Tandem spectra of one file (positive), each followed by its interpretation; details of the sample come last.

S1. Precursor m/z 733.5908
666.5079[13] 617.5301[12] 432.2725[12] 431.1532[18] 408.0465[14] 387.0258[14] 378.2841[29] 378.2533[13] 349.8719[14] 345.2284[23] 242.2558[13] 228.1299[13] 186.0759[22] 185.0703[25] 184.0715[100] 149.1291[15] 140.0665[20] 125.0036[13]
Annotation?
Ion formula probably C40H82N2O7P+. This scan alone may not settle the call. Elutes at 7.7 min.

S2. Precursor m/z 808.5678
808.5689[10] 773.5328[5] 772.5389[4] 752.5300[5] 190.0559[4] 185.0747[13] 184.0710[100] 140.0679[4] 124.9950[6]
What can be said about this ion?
Ion formula probably C42H83NO11P+. Class: Glycerophospholipids. (p = 0.81). Elutes at 7.8 min.

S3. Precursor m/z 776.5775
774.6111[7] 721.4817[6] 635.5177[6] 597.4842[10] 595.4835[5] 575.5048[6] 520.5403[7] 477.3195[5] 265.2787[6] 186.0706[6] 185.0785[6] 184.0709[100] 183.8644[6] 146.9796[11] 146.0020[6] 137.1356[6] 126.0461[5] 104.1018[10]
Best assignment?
Probably PC 34:1;O, C42H82NO9P, as [M+H]+. (p = 0.74). Elutes at 8.0 min.

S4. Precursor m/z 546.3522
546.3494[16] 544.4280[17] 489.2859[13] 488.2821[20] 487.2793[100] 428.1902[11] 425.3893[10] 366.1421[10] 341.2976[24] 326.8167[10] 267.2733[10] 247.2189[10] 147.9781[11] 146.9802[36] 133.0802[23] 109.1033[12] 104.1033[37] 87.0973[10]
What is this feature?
Neutral losses: C3H9N to 487.2793. Tentatively the lipid LPC 18:0 (C26H54NO7P, [M+Na]+). (p = 0.65). Elutes at 7.4 min.

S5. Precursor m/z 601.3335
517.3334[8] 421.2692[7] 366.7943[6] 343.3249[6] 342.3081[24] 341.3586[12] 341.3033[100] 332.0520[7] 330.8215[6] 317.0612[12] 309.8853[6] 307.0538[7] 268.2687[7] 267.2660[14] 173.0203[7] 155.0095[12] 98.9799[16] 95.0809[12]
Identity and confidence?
Probably LPI 18:0, C27H53O12P, as [M+H]+. (p = 0.74). Elutes at 7.1 min.

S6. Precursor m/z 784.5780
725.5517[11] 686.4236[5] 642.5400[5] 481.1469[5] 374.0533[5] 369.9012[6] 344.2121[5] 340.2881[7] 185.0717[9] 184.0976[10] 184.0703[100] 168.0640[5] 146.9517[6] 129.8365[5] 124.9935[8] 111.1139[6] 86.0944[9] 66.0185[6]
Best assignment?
Ion formula probably C44H83NO8P+. This scan alone may not settle the call. Elutes at 7.5 min.

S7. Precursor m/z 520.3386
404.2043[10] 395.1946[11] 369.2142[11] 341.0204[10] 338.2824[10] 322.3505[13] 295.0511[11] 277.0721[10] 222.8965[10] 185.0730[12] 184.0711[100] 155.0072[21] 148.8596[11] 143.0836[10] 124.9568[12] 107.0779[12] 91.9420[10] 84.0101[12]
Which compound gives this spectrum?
Tentatively the lipid LPC 18:2 (C26H50NO7P, [M+H]+). Elutes at 6.4 min.

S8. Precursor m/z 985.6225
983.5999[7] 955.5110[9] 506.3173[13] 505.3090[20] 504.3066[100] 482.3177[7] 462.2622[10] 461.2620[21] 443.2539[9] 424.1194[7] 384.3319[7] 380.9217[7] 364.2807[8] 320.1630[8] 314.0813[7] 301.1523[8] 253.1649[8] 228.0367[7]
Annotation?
Ion formula probably C46H96N2NaO14P2+. This scan alone may not settle the call. (p = 0.69). Elutes at 7.3 min.

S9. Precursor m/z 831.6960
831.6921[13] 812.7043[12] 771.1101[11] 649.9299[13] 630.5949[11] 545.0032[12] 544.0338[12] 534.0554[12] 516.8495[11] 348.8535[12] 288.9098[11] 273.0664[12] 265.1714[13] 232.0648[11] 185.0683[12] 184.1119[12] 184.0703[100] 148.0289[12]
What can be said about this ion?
Ion formula probably C47H96N2O7P+. This scan alone may not settle the call. Elutes at 6.4 min.

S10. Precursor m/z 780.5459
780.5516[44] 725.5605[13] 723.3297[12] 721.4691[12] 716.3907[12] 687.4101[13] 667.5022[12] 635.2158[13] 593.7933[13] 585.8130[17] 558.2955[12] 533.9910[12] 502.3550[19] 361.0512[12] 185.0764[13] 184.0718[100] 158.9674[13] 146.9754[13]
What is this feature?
Neutral losses: C3H9N to 721.4691. Ion formula probably C44H79NO8P+. This scan alone may not settle the call. Elutes at 7.4 min.

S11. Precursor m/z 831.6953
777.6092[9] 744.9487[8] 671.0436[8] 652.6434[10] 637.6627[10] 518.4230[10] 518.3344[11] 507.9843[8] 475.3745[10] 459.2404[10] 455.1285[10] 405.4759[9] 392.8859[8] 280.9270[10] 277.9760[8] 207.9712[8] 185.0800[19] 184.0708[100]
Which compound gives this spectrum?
Probably SM 42:0;O4, C47H97N2O8P, as [M+H-H2O]+. (p = 0.74). Elutes at 6.7 min.

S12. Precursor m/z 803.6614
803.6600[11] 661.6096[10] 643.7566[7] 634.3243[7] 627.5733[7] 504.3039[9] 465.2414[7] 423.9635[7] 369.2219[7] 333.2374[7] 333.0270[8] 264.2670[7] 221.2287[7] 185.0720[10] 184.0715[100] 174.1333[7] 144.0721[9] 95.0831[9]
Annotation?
Tentatively the lipid SM 40:0;O4 (C45H93N2O8P, [M+H-H2O]+). (p = 0.57). Elutes at 7.4 min.

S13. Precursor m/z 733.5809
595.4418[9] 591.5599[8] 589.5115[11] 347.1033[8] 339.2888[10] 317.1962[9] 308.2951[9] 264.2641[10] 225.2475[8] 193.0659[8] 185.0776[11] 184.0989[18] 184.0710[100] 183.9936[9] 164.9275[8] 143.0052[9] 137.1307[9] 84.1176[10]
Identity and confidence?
Tentatively the lipid PC O-32:2 (C40H78NO7P, [M+NH4]+). This scan alone may not settle the call. (p = 0.69). Elutes at 7.9 min.

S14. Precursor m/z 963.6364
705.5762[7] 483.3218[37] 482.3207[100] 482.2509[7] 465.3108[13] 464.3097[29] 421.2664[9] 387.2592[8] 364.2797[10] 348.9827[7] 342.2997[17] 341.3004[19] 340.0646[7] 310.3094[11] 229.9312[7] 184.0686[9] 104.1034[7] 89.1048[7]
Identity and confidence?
Ion formula probably C46H97N2O14P2+. This scan alone may not settle the call. (p = 0.69). Elutes at 7.4 min.

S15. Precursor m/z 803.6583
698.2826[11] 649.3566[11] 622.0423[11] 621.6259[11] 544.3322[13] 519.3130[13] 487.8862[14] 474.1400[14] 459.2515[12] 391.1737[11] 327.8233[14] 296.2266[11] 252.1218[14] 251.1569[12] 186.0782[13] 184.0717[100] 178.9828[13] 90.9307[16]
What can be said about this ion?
Ion formula probably C45H92N2O7P+. This scan alone may not settle the call. Some main peaks are unassigned, so the spectrum may be mixed. Elutes at 6.8 min.

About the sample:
Study organism: Homo sapiens
MS platform: maXis
Study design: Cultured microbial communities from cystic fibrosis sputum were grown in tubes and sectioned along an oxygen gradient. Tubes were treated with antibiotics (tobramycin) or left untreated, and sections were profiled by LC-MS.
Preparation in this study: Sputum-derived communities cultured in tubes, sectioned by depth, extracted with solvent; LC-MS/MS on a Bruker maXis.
Material: sputum culture section
Study: 3D WinCF Tubes
